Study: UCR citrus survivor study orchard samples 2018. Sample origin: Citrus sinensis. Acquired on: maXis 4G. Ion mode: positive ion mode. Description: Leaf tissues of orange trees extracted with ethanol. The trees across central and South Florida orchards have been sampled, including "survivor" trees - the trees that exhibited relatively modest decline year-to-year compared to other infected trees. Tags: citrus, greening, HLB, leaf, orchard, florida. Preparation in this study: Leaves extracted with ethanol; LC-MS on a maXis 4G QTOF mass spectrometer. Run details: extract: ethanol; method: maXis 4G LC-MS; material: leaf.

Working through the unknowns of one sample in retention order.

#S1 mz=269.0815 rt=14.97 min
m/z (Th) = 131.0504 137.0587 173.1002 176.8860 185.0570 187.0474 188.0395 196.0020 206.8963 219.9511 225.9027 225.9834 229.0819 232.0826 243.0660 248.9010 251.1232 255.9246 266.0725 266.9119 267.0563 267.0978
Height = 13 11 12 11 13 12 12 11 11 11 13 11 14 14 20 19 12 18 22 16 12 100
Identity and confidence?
Tentative composition C16H13O4+. A better scan would help confirm this. Some main peaks are unassigned, so the spectrum may be mixed.

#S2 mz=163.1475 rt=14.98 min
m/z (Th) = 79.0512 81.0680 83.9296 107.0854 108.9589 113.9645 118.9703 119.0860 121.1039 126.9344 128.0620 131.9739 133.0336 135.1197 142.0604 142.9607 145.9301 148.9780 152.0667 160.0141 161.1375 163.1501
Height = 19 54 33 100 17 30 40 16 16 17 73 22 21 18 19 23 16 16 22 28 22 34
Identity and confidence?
The ion is C12H19+. A better scan would help confirm this. Some main peaks are unassigned, so the spectrum may be mixed.

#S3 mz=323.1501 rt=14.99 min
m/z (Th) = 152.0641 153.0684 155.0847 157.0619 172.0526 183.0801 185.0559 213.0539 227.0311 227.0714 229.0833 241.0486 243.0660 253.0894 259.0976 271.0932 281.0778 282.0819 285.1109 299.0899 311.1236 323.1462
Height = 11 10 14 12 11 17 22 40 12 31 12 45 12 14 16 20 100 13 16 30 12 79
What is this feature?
By mass alone: 155.0847 C12H11+.

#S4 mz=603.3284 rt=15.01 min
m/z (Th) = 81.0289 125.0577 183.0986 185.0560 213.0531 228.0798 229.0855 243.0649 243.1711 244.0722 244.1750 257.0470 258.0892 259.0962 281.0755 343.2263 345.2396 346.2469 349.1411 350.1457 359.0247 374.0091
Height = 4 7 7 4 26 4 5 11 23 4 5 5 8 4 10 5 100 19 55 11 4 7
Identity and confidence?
Tentative composition C35H48NaO7+.
Peak assignments: 125.0577 C5H10NaO2+; 183.0986 C8H16NaO3+; 185.0560 C10H10NaO2+; 213.0531 C13H9O3+; 229.0855 C14H13O3+; 243.0649 C14H11O4+; 243.1711 C15H24NaO+; 343.2263 C22H31O3+; 345.2396 C20H34NaO3+

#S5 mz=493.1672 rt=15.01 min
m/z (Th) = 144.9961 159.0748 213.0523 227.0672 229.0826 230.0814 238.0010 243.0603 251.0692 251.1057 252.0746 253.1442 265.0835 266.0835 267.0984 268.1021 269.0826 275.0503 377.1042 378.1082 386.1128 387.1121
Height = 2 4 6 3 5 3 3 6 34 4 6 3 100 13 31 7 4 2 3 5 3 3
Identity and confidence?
No confident match or formula.
